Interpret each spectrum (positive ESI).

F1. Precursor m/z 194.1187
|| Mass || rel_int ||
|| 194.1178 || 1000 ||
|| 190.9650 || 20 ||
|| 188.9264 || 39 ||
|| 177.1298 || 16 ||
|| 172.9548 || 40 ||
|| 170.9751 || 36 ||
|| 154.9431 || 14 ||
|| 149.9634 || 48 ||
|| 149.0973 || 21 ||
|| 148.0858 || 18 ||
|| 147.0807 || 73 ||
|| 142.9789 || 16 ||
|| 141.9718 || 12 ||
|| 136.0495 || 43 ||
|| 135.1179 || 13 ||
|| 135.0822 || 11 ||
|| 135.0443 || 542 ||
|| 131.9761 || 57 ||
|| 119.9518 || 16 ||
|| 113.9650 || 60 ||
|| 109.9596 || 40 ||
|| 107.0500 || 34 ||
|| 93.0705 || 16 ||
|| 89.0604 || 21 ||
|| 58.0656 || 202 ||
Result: Ion C11H16NO2+, likely [M+H]+ of C11H15NO2; structure open. Elutes at 190 s.
Peak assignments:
58.0656 C3H8N+
107.0500 C7H7O+ loss of C4H9NO
135.0443 C8H7O2+ loss of C3H9N
147.0807 C10H11O+ loss of CH5NO
194.1178 C11H16NO2+ precursor

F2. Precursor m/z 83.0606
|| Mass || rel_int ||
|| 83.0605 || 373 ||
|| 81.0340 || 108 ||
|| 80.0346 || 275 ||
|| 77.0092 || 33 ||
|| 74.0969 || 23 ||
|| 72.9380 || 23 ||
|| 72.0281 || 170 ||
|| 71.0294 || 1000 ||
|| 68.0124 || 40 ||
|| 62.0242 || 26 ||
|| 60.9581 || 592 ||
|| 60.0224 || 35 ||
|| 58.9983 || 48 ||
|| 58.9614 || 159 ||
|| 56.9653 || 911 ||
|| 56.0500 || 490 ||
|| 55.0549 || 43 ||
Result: Ion formula probably C4H7N2+. The call may need more than this one scan. Much of the strong signal is not assigned to this ion. Elutes at 192 s.

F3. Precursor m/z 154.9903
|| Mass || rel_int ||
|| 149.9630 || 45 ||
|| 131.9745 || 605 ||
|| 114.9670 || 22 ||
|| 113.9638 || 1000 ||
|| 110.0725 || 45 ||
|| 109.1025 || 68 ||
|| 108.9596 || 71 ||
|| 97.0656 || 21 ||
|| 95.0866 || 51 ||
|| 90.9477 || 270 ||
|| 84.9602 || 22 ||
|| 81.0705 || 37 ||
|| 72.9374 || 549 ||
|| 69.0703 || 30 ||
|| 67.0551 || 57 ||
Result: Reads as inorganic or metal-containing ion. Elutes at 195 s.

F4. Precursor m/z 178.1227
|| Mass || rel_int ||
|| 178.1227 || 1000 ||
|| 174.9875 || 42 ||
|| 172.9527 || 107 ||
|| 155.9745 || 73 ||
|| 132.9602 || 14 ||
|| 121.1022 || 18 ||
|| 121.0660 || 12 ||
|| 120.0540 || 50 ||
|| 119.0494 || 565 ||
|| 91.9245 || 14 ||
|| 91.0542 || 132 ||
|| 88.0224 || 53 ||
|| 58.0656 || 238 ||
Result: Ion formula C11H16NO+; adduct and structure open. A better scan would help confirm this. Elutes at 196 s.
Ranked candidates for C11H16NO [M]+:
(2-formylphenyl)methyl-trimethylazanium, C[N+](C)(C)Cc1ccccc1C=O 0.25
(3-formylphenyl)methyl-trimethylazanium, C[N+](C)(C)Cc1cccc(C=O)c1 0.20
trimethyl(phenacyl)azanium, C[N+](C)(C)CC(=O)c1ccccc1 0.09
not listed 0.46
Peak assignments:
58.0656 C3H8N+
91.0542 C7H7+ loss of C4H9NO
119.0494 C8H7O+ loss of C3H9N
178.1227 C11H16NO+ precursor

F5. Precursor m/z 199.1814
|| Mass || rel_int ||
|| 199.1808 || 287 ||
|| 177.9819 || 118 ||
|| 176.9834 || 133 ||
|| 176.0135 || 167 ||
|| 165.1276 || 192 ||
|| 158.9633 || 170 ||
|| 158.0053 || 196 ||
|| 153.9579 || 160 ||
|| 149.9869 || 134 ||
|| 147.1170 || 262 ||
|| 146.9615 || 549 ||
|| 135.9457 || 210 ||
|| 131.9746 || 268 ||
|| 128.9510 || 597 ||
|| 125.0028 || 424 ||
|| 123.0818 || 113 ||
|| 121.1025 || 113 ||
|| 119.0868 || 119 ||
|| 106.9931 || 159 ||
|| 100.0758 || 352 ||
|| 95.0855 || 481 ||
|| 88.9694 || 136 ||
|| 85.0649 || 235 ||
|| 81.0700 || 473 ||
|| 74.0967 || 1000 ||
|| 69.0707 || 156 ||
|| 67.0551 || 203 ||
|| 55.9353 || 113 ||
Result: Ion formula probably C11H23N2O+. A better scan would help confirm this. Much of the strong signal is not assigned to this ion. Elutes at 199 s.

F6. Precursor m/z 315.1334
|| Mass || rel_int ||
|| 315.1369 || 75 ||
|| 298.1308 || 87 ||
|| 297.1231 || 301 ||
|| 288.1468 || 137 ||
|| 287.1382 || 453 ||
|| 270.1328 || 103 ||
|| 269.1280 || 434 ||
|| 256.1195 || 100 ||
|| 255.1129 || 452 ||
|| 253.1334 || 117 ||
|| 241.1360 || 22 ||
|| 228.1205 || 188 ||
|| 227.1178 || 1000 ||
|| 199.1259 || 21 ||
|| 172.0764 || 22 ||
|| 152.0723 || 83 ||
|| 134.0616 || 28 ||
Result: Ion C17H19N2O4+, likely [M+H]+ of C17H18N2O4; structure open. Class: Tetrapyrroles and derivatives. Elutes at 199 s.
Ranked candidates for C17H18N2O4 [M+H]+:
C=CC1=C(C)C(=O)NC1=Cc1[nH]c(C=O)c(CCC(=O)O)c1C 0.27
C=CC1=C(C)C(=Cc2[nH]c(C=O)c(CCC(=O)O)c2C)NC1=O 0.06
not listed 0.67
Peak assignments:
227.1178 C14H15N2O+ loss of C3H4O3
253.1334 C16H17N2O+ loss of CH2O3
255.1129 C15H15N2O2+ loss of C2H4O2
269.1280 C16H17N2O2+ loss of CH2O2
287.1382 C16H19N2O3+ loss of CO
297.1231 C17H17N2O3+ loss of H2O
315.1369 C17H19N2O4+ precursor

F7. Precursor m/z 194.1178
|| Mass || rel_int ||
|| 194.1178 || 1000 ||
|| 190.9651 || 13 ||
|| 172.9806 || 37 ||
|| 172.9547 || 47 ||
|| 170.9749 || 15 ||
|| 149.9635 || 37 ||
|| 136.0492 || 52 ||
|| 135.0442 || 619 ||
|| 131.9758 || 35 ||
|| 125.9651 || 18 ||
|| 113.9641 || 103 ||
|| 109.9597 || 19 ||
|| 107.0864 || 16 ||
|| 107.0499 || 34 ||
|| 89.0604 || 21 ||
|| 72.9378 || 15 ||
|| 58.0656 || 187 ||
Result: Ion formula probably C11H16NO2+. Elutes at 200 s.
Ranked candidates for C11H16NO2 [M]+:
(3-carboxyphenyl)methyl-trimethylazanium, C[N+](C)(C)Cc1cccc(C(=O)O)c1 0.28
(4-carboxyphenyl)methyl-trimethylazanium, C[N+](C)(C)Cc1ccc(C(=O)O)cc1 0.05
not listed 0.67
Peak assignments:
58.0656 C3H8N+
107.0499 C7H7O+ loss of C4H9NO
135.0442 C8H7O2+ loss of C3H9N
194.1178 C11H16NO2+ precursor

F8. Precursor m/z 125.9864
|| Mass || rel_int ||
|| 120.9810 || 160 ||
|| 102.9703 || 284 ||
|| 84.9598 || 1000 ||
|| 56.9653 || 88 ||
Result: Reads as calcium adduct ion (CaC3H4NO2+). Elutes at 200 s.

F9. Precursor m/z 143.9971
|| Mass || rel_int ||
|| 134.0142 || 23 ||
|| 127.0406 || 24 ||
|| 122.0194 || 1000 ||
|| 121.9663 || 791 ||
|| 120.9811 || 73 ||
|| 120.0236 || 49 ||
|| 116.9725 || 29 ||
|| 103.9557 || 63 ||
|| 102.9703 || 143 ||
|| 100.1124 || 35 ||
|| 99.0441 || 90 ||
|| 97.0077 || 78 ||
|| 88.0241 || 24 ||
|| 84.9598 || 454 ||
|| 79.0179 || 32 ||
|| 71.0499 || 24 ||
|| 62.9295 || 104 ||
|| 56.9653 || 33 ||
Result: Reads as inorganic or metal-containing ion. A better scan would help confirm this. Elutes at 202 s.

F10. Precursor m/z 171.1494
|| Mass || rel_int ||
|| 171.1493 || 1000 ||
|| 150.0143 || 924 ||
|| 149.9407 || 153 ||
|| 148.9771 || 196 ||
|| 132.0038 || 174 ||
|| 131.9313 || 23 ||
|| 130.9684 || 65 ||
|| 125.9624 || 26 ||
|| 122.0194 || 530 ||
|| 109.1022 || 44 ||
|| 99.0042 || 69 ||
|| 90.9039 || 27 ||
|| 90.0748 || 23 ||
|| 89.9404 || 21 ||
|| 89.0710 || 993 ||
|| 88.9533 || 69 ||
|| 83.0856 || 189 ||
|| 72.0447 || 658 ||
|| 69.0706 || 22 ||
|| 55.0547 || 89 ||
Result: Ion formula C9H19N2O+; adduct and structure open. A better scan would help confirm this. Elutes at 205 s.

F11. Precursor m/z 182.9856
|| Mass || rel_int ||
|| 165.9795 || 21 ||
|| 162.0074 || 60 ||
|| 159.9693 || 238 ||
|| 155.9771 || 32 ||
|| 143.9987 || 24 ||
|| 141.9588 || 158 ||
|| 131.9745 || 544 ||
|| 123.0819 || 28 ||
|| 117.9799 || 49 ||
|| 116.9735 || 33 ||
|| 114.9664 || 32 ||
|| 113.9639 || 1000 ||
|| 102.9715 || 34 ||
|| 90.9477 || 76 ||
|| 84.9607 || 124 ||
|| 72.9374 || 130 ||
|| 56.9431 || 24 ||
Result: Reads as inorganic or metal-containing ion. Elutes at 206 s.

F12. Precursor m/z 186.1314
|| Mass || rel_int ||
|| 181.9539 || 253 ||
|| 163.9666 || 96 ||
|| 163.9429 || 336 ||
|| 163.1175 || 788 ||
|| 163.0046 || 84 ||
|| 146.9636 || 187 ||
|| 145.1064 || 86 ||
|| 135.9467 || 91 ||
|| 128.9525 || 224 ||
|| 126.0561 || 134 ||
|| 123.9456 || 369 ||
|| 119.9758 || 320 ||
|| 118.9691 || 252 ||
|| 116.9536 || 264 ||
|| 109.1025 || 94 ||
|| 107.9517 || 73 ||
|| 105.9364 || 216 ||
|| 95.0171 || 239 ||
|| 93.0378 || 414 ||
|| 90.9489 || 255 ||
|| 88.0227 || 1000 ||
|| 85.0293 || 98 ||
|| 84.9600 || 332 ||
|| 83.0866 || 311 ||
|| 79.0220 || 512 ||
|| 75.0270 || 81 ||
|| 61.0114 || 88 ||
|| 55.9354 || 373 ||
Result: Ion formula probably C10H20NS+. Much of the strong signal is not assigned to this ion. Elutes at 207 s.

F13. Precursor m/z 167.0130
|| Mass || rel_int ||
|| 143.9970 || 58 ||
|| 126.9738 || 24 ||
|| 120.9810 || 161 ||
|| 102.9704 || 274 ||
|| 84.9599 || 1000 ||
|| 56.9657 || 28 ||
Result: Reads as inorganic or metal-containing ion. Elutes at 209 s.

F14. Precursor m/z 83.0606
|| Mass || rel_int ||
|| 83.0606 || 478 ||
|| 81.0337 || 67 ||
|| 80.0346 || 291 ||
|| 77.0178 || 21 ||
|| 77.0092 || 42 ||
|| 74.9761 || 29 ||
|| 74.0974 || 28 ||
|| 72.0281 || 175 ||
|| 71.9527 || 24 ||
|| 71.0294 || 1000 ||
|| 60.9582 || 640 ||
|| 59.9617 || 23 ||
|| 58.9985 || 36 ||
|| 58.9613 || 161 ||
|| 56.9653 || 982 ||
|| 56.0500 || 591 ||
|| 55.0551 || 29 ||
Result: Ion formula probably C4H7N2+. The call may need more than this one scan. Much of the strong signal is not assigned to this ion. Elutes at 213 s.

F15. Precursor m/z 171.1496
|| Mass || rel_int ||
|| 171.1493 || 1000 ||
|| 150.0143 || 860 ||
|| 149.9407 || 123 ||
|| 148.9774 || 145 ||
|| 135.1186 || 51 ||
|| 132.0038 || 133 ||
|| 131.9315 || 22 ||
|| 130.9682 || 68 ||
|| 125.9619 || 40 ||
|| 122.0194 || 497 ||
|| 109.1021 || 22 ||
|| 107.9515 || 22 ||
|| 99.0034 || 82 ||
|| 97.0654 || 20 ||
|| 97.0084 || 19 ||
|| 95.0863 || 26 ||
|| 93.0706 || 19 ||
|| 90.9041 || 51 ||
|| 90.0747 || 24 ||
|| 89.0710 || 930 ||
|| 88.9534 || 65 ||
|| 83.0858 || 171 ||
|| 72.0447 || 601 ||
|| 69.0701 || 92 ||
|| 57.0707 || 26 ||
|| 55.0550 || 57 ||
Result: Ion formula C9H19N2O+; adduct and structure open. A better scan would help confirm this. Elutes at 216 s.

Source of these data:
Organism: Mus musculus
Acquired on: Q-Exactive
Study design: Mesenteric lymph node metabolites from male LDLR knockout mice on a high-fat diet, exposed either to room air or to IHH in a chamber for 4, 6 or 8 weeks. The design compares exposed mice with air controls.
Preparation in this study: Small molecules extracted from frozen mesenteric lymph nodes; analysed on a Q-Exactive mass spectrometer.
Sample metadata: genotype: LDLR knockout; latitude and longitude as deposited: 32.84 N, 117.26 W; medium: high-fat diet; material: mesenteric lymph node; time: 6 weeks; treatment: IHH exposure in chamber
Study: Mouse Mesenteric Lymph Node Metabolites
